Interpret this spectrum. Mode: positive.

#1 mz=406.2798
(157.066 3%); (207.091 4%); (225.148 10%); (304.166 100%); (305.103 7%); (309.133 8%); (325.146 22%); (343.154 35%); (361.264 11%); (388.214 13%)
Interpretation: Tentative composition C20H40NO7+. The call may need more than this one scan. Some main peaks are unassigned, so the spectrum may be mixed. Observed at 5.1 min.

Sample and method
Organism or sample type: Homo sapiens
Mass spectrometer: LTQ Orbitrap Velos
Preparation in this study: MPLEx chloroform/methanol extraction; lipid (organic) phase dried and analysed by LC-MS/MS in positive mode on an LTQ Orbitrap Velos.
Material: Calu-3 2B4 cells
Time: 12 hours
Treatment: icMERS-CoV infection
Method: lipidomics, positive mode
Project: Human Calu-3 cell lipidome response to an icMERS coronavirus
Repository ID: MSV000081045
